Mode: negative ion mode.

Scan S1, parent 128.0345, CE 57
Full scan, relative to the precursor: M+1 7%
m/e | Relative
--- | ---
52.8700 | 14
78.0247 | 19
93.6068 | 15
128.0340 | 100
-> The ion is C5H6NO3-. This scan alone may not settle the call. Retention 1.5 min.

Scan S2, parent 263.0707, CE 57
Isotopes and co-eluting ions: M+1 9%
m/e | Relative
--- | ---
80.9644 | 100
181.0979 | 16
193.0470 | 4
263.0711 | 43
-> Main product ions: 181.0979 C9H13N2O2-, 80.9644 HO3S-. Tentative composition C9H15N2O5S-. Retention 1.5 min.

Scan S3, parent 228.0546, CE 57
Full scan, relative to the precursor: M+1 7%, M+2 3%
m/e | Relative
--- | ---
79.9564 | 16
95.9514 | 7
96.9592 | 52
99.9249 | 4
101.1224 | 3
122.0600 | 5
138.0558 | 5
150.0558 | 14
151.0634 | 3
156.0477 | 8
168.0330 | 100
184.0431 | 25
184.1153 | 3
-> Fragment formulas: 168.0330 C4H10NO4S-, 96.9592 HO4S-. C6H14NO6S-; most likely C4H11NO4S as [M+CH3COO]-. No structure assigned. Likely class: Organic sulfuric acids and derivatives. Retention 1.5 min.
Candidates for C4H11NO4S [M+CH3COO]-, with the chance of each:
  [2-(dimethylamino)ethoxy]sulfonic acid, CN(C)CCOS(=O)(=O)O, p=10%
  (2-amino-2-methylpropyl) hydrogen sulfate, CC(C)(N)COS(=O)(=O)O, p=4%
  2-(ethylamino)ethyl hydrogen sulfate, CCNCCOS(=O)(=O)O, p=3%
  none of these, p=83%

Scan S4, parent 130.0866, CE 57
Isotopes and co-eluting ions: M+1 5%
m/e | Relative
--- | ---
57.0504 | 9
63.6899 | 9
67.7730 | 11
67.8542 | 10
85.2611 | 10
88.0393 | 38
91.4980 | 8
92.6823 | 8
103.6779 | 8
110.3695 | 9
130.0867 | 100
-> The ion is C6H12NO2-. This scan alone may not settle the call. Retention 1.6 min.

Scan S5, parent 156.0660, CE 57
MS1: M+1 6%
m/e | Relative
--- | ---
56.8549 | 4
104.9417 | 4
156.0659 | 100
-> Tentative composition C7H10NO3-. This scan alone may not settle the call. Retention 1.6 min.

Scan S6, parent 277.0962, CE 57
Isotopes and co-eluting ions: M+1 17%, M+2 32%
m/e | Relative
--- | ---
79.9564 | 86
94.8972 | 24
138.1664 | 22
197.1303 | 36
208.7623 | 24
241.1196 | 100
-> The ion is C11H18ClN2O4-. Another ion of the same compound would help confirm this. Retention 1.6 min.

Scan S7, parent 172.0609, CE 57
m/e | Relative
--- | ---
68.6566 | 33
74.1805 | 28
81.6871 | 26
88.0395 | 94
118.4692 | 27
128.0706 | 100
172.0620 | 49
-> Fragment formulas: 128.0706 C6H10NO2-, 88.0395 C3H6NO2-. C7H10NO4-; most likely C7H11NO4 as [M-H]-. No structure assigned. Retention 1.6 min.

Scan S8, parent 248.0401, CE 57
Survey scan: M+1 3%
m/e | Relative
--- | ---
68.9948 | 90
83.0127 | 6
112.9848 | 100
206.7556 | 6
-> Tentatively Adenine, Nc1nc[nH]c2ncnc1-2 (C5H5N5, [M+CF3COO]-). Another ion of the same compound would help confirm this. Retention 1.6 min.

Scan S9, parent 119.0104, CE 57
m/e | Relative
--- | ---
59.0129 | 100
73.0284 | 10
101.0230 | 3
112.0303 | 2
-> Tentative composition C2H3N2O4-. This scan alone may not settle the call. The spectrum may be mixed. Retention 1.6 min.

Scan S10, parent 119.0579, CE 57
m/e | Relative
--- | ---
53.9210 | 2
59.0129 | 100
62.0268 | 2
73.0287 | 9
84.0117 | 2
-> Small ions: 73.0287 C3H5O2-, 59.0129 C2H3O2-. The spectrum may be mixed. Retention 1.6 min.

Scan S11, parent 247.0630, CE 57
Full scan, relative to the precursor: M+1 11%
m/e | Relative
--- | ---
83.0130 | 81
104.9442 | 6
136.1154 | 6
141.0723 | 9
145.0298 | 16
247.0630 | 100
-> Ranked ion formulas (unconfirmed): C10H15O5S- (76% of fragment height). Small ions: 83.0130 C4H3O2-. Retention 1.6 min.

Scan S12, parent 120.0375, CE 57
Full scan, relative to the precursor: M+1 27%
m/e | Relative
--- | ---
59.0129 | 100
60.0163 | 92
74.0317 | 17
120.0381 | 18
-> Tentative composition C4H7O4-. The selected precursor is its M+1 isotope peak. Retention 1.6 min.

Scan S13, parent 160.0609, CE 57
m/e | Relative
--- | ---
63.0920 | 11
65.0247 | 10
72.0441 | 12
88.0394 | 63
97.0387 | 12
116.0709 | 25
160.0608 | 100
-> Main product ions: 116.0709 C5H10NO2-, 88.0394 C3H6NO2-, 72.0441 C3H6NO-. [M-H]- of C6H11NO4, probably 2-(2-hydroxypropanoylamino)propanoic acid, CC(O)C(=O)NC(C)C(=O)O. Likely class: Carboxylic acids and derivatives. Retention 1.6 min.
Candidates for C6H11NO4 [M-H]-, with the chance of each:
  2-(2-hydroxypropanoylamino)propanoic acid, CC(O)C(=O)NC(C)C(=O)O, p=71%
  none of these, p=29%

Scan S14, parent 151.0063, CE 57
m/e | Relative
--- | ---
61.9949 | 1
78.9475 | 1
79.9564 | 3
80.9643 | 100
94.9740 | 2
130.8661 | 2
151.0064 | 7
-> C4H7O4S-; most likely C4H8O4S as [M-H]-. No structure assigned. Retention 1.6 min.
Candidates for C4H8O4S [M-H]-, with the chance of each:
  3-oxobutane-1-sulfonic acid, CC(=O)CCS(=O)(=O)O, p=8%
  1-hydroxybut-2-ene-1-sulfonic acid, CC=CC(O)S(=O)(=O)O, p=4%
  4-hydroxybut-3-ene-1-sulfonic acid, O=S(=O)(O)CCC=CO, p=3%
  none of these, p=85%

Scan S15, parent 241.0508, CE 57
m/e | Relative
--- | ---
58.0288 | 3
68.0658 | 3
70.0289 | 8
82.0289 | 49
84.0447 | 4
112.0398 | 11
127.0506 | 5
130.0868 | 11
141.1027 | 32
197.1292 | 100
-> Small ions: 112.0398 C5H6NO2-, 70.0289 C3H4NO-. The spectrum may be mixed. Retention 1.6 min.

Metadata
Mass spectrometer: Thermo Q Exactive HF hybrid Orbitrap
Preparation in this study: Drugs (64 mM DMSO stocks) added to BHI at 20 µM; supernatant 20 µL extracted; HILIC (BEH Amide), Q Exactive HF, ESI+ and ESI-, full MS-ddMS2, 60-900 m/z; MS-DIAL.
Run type: pooled QC
Run details: sample source: bacterial growth media; factor: Pool; material: Media
Title: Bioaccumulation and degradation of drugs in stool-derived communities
